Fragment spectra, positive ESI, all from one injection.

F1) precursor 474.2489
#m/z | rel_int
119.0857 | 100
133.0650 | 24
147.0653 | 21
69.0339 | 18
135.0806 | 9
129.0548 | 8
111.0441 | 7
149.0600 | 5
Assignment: Ranked ion formulas (unconfirmed): C26H36NO7+ (score 0.86, explains 96%). Assuming C26H36NO7+: fragment formulas: 149.0600 C9H9O2+, 147.0653 C6H11O4+, 135.0806 C9H11O+, 133.0650 C9H9O+, 129.0548 C6H9O3+, 119.0857 C9H11+, 111.0441 C6H7O2+, 69.0339 C4H5O+. RT 10.2 min.

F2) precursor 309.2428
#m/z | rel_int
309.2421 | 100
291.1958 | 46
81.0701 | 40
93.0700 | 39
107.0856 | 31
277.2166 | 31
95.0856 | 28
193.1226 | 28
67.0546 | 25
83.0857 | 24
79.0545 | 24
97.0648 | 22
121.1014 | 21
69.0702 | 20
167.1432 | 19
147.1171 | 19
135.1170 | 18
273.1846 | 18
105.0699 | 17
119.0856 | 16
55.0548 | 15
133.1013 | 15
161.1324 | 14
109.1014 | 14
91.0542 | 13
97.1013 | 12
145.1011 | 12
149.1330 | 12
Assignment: Ion formula C19H33O3+; adduct and structure open. Likely class: Fatty Acyls. RT 9.9 min.
Assigned peaks: 55.0548 C4H7+; 67.0546 C5H7+; 69.0702 C5H9+; 79.0545 C6H7+; 81.0701 C6H9+; 83.0857 C6H11+; 91.0542 C7H7+; 93.0700 C7H9+; 95.0856 C7H11+; 97.0648 C6H9O+; 97.1013 C7H13+; 105.0699 C8H9+; 107.0856 C8H11+; 109.1014 C8H13+; 119.0856 C9H11+; 121.1014 C9H13+; 133.1013 C10H13+; 135.1170 C10H15+; 145.1011 C11H13+; 147.1171 C11H15+; 149.1330 C11H17+; 161.1324 C12H17+; 167.1432 C11H19O+; 193.1226 C12H17O2+; 277.2166 C18H29O2+ loss of CH4O; 309.2421 C19H33O3+ (precursor)

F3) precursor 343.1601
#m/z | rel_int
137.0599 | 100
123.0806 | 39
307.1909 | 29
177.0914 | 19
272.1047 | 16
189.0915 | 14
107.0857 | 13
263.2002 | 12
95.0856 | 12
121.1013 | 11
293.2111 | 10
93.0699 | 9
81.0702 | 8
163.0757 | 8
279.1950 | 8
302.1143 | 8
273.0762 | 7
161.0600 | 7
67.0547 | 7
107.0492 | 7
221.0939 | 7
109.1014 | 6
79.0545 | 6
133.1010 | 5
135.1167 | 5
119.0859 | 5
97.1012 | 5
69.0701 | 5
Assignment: Ranked ion formulas (unconfirmed): C13H27O10+ (score 0.27, explains 63%). Low-mass fragments fit 135.1167 C10H15+, 133.1010 C10H13+, 123.0806 C8H11O+, 121.1013 C9H13+, 119.0859 C9H11+, 109.1014 C8H13+, 107.0857 C8H11+, 107.0492 C7H7O+, 97.1012 C7H13+, 95.0856 C7H11+, 93.0699 C7H9+, 81.0702 C6H9+, 79.0545 C6H7+, 69.0701 C5H9+, 67.0547 C5H7+. RT 10.0 min.

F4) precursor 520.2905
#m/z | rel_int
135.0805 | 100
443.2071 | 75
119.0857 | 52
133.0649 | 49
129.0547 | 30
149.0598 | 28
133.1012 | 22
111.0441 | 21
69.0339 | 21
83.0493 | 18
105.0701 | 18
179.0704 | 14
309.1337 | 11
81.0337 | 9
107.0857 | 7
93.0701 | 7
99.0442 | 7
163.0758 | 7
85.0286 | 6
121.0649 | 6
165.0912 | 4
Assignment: C28H42NO8+; most likely C28H38O8 as [M+NH4]+. No structure assigned. RT 10.6 min.
Assigned peaks: 69.0339 C4H5O+; 81.0337 C5H5O+; 83.0493 C5H7O+; 85.0286 C4H5O2+; 93.0701 C7H9+; 99.0442 C5H7O2+; 105.0701 C8H9+; 107.0857 C8H11+; 111.0441 C6H7O2+; 119.0857 C9H11+; 121.0649 C8H9O+; 129.0547 C6H9O3+; 133.0649 C9H9O+; 133.1012 C10H13+; 135.0805 C9H11O+; 149.0598 C9H9O2+; 163.0758 C10H11O2+; 165.0912 C10H13O2+; 179.0704 C10H11O3+; 309.1337 C16H21O6+; 443.2071 C25H31O7+ loss of C3H11NO

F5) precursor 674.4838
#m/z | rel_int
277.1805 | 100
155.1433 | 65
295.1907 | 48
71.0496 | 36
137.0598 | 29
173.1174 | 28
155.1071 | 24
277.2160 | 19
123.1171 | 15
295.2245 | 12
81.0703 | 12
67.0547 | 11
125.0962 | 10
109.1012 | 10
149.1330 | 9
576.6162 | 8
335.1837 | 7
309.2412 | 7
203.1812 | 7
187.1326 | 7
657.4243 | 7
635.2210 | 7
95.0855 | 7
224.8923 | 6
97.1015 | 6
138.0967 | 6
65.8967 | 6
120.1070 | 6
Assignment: Tentative composition C36H68NO10+. Another ion of the same compound would help confirm this. RT 10.3 min.
Assigned peaks: 67.0547 C5H7+; 71.0496 C4H7O+; 81.0703 C6H9+; 95.0855 C7H11+; 97.1015 C7H13+; 109.1012 C8H13+; 123.1171 C9H15+; 125.0962 C8H13O+; 137.0598 C8H9O2+; 149.1330 C11H17+; 155.1071 C9H15O2+; 155.1433 C10H19O+; 173.1174 C9H17O3+; 187.1326 C10H19O3+; 277.1805 C17H25O3+; 277.2160 C18H29O2+; 295.1907 C17H27O4+

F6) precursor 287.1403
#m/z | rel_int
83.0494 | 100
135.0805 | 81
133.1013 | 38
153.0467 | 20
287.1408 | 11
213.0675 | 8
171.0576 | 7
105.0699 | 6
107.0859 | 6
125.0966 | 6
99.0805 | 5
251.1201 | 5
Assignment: Ranked ion formulas (unconfirmed): C14H24O4P+ (score 0.89, explains 93%). The first would be C14H23O4P as [M+H]+. Assuming C14H24O4P+: peaks explained: 213.0675 C10H14O3P+, 135.0805 C9H11O+, 133.1013 C10H13+, 125.0966 C8H13O+, 107.0859 C8H11+, 105.0699 C8H9+, 99.0805 C6H11O+, 83.0494 C5H7O+. RT 10.1 min.

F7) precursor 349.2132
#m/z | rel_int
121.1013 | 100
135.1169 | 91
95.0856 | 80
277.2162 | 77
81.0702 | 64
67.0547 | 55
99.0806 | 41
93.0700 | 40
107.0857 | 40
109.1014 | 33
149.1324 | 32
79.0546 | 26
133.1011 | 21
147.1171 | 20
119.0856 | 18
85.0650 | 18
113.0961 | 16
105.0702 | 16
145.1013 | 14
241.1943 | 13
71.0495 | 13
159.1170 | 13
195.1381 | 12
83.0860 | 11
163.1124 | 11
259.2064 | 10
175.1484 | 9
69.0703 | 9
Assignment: Ranked ion formulas (unconfirmed): C19H29N2O4+ (score 0.59, explains 97%); C17H34O5P+ (score 0.12, explains 90%); C22H30NaO2+ (score 0.10, explains 97%). The first would be C19H28N2O4 as [M+H]+. Assuming C19H29N2O4+: assigned ions: 277.2162 C18H29O2+, 259.2064 C18H27O+, 241.1943 C18H25+, 195.1381 C12H19O2+, 175.1484 C13H19+, 163.1124 C11H15O+, 159.1170 C12H15+, 149.1324 C11H17+, 147.1171 C11H15+, 145.1013 C11H13+, 135.1169 C10H15+, 133.1011 C10H13+, 121.1013 C9H13+, 119.0856 C9H11+, 113.0961 C7H13O+, 109.1014 C8H13+, 107.0857 C8H11+, 105.0702 C8H9+, 99.0806 C6H11O+, 95.0856 C7H11+, 93.0700 C7H9+, 85.0650 C5H9O+, 83.0860 C6H11+, 81.0702 C6H9+, 79.0546 C6H7+, 71.0495 C4H7O+, 69.0703 C5H9+, 67.0547 C5H7+. RT 10.4 min.

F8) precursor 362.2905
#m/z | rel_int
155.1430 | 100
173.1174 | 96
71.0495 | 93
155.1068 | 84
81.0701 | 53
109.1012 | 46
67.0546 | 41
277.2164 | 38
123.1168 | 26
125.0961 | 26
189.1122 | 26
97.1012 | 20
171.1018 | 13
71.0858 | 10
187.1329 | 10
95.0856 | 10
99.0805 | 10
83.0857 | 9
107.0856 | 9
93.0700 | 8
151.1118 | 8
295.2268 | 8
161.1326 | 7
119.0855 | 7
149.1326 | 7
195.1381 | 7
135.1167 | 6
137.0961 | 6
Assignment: Tentatively the lipid FA 19:1;O3 (C19H36O5, [M+NH4]+). RT 10.3 min.
Assigned peaks: 67.0546 C5H7+; 71.0495 C4H7O+; 71.0858 C5H11+; 81.0701 C6H9+; 83.0857 C6H11+; 93.0700 C7H9+; 95.0856 C7H11+; 97.1012 C7H13+; 99.0805 C6H11O+; 107.0856 C8H11+; 109.1012 C8H13+; 119.0855 C9H11+; 123.1168 C9H15+; 125.0961 C8H13O+; 135.1167 C10H15+; 137.0961 C9H13O+; 149.1326 C11H17+; 151.1118 C10H15O+; 155.1068 C9H15O2+; 155.1430 C10H19O+; 161.1326 C12H17+; 171.1018 C9H15O3+; 173.1174 C9H17O3+; 187.1329 C10H19O3+; 189.1122 C9H17O4+; 195.1381 C12H19O2+; 277.2164 C18H29O2+ loss of CH11NO3; 295.2268 C18H31O3+ loss of CH9NO2

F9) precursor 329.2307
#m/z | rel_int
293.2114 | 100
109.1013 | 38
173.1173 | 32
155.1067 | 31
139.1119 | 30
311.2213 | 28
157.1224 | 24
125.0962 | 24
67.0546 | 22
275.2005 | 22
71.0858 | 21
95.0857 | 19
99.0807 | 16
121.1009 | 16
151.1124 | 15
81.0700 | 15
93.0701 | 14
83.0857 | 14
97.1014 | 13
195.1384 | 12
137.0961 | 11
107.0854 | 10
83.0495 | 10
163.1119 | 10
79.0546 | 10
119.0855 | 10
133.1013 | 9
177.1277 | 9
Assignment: C18H33O5+; most likely C18H32O5 as [M+H]+. No structure assigned. RT 10.6 min.
Assigned peaks: 67.0546 C5H7+; 71.0858 C5H11+; 79.0546 C6H7+; 81.0700 C6H9+; 83.0495 C5H7O+; 83.0857 C6H11+; 93.0701 C7H9+; 95.0857 C7H11+; 97.1014 C7H13+; 99.0807 C6H11O+; 107.0854 C8H11+; 109.1013 C8H13+; 119.0855 C9H11+; 121.1009 C9H13+; 125.0962 C8H13O+; 133.1013 C10H13+; 137.0961 C9H13O+; 139.1119 C9H15O+; 151.1124 C10H15O+; 155.1067 C9H15O2+; 157.1224 C9H17O2+; 163.1119 C11H15O+; 173.1173 C9H17O3+; 177.1277 C12H17O+; 195.1384 C12H19O2+; 275.2005 C18H27O2+ loss of 3 H2O; 293.2114 C18H29O3+ loss of 2 H2O; 311.2213 C18H31O4+ loss of H2O

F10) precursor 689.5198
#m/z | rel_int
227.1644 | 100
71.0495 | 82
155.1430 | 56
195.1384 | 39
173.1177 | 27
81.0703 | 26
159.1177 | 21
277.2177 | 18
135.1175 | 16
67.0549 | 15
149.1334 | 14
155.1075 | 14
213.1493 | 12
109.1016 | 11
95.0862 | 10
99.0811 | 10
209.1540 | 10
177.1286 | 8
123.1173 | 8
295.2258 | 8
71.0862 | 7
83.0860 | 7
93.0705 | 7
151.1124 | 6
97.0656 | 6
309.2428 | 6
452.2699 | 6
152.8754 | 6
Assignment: Tentative composition C38H73O10+. RT 10.0 min.
Assigned peaks: 67.0549 C5H7+; 71.0495 C4H7O+; 71.0862 C5H11+; 81.0703 C6H9+; 83.0860 C6H11+; 93.0705 C7H9+; 95.0862 C7H11+; 97.0656 C6H9O+; 99.0811 C6H11O+; 109.1016 C8H13+; 123.1173 C9H15+; 135.1175 C10H15+; 149.1334 C11H17+; 151.1124 C10H15O+; 155.1075 C9H15O2+; 155.1430 C10H19O+; 159.1177 C12H15+; 173.1177 C9H17O3+; 195.1384 C12H19O2+; 209.1540 C13H21O2+; 213.1493 C12H21O3+; 227.1644 C13H23O3+; 309.2428 C19H33O3+

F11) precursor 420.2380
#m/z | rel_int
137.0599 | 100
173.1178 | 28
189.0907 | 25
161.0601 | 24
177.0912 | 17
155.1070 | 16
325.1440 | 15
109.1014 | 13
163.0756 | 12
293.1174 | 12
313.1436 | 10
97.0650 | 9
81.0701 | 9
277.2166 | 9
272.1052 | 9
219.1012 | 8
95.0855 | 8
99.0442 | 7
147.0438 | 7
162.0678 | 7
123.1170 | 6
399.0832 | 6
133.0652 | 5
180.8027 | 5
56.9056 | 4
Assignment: C23H34NO6+; most likely C23H30O6 as [M+NH4]+. No structure assigned. RT 10.0 min.
Assigned peaks: 81.0701 C6H9+; 95.0855 C7H11+; 97.0650 C6H9O+; 99.0442 C5H7O2+; 109.1014 C8H13+; 123.1170 C9H15+; 133.0652 C9H9O+; 137.0599 C8H9O2+; 147.0438 C9H7O2+; 155.1070 C9H15O2+; 161.0601 C10H9O2+; 163.0756 C10H11O2+; 173.1178 C9H17O3+; 177.0912 C11H13O2+; 189.0907 C12H13O2+; 219.1012 C13H15O3+; 277.2166 C18H29O2+; 325.1440 C20H21O4+ loss of C3H13NO2

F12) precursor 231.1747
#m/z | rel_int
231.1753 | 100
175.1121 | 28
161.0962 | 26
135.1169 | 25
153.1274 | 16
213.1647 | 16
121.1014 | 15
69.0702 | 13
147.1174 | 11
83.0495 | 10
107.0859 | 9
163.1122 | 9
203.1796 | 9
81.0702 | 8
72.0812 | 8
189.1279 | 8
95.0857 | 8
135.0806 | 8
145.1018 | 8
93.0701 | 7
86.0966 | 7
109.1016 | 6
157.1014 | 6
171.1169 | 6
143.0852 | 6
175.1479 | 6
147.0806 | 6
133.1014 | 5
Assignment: Mass differences fit H2O to 213.1647, C4H8 to 175.1121, C5H8 to 163.1122, C6H6 to 153.1274. Low-mass fragments fit 171.1169 C13H15+, 163.1122 C11H15O+, 157.1014 C12H13+, 153.1274 C10H17O+, 147.1174 C11H15+, 145.1018 C11H13+, 143.0852 C11H11+, 135.1169 C10H15+, 135.0806 C9H11O+, 133.1014 C10H13+, 121.1014 C9H13+, 109.1016 C8H13+, 107.0859 C8H11+, 95.0857 C7H11+, 93.0701 C7H9+, 83.0495 C5H7O+, 81.0702 C6H9+, 69.0702 C5H9+. RT 10.3 min.

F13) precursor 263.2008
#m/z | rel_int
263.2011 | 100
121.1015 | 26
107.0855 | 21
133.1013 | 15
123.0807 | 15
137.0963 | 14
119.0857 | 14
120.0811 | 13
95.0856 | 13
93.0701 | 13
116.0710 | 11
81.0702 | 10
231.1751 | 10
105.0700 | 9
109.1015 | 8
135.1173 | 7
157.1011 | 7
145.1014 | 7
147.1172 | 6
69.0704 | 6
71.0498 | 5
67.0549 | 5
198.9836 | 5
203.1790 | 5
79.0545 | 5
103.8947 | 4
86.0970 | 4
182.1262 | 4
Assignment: Mass differences fit CH4O to 231.1751, C2H4O2 to 203.1790. Low-mass fragments fit 147.1172 C11H15+, 145.1014 C11H13+, 137.0963 C9H13O+, 135.1173 C10H15+, 133.1013 C10H13+, 123.0807 C8H11O+, 121.1015 C9H13+, 119.0857 C9H11+, 109.1015 C8H13+, 107.0855 C8H11+, 105.0700 C8H9+, 95.0856 C7H11+, 93.0701 C7H9+, 86.0970 C5H12N+, 81.0702 C6H9+, 79.0545 C6H7+, 69.0704 C5H9+, 67.0549 C5H7+. Often a marker: 86.0970 (leucine or isoleucine immonium); isomers are possible. RT 10.1 min.

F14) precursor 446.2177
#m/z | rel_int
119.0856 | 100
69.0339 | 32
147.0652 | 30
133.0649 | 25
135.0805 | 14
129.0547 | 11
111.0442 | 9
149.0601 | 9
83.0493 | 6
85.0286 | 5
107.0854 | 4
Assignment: Tentative composition C24H32NO7+. Another ion of the same compound would help confirm this. RT 10.2 min.
Assigned peaks: 69.0339 C4H5O+; 83.0493 C5H7O+; 85.0286 C4H5O2+; 107.0854 C8H11+; 111.0442 C6H7O2+; 119.0856 C9H11+; 129.0547 C6H9O3+; 133.0649 C9H9O+; 135.0805 C9H11O+; 147.0652 C6H11O4+; 149.0601 C9H9O2+

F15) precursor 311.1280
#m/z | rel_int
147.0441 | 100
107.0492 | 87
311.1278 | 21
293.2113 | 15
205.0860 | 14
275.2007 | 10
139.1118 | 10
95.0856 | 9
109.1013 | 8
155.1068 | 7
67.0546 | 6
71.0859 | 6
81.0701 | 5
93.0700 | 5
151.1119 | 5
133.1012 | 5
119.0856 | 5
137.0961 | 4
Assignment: C19H19O4+; most likely C19H18O4 as [M+H]+. No structure assigned. RT 10.6 min.
Structure candidates for C19H18O4 [M+H]+, most likely first: 5-hydroxy-1,7-bis(4-hydroxyphenyl)hepta-4,6-dien-3-one, O=C(C=C(O)C=Cc1ccc(O)cc1)CCc1ccc(O)cc1 0.42; other 0.58
Assigned peaks: 67.0546 C5H7+; 71.0859 C5H11+; 81.0701 C6H9+; 93.0700 C7H9+; 95.0856 C7H11+; 107.0492 C7H7O+; 109.1013 C8H13+; 119.0856 C9H11+; 133.1012 C10H13+; 137.0961 C9H13O+; 147.0441 C9H7O2+; 205.0860 C12H13O3+; 311.1278 C19H19O4+ (precursor)

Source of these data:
Organism or sample type: Bacteroides thetaiotaomicron
MS platform: Q Exactive
Method: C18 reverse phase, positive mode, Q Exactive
Treatment: Pickles extract
Extract: C18 SPE, methanol-water (1:1)
Medium: PSB
Time: 0 h
Strain: VPI-5482
Dataset: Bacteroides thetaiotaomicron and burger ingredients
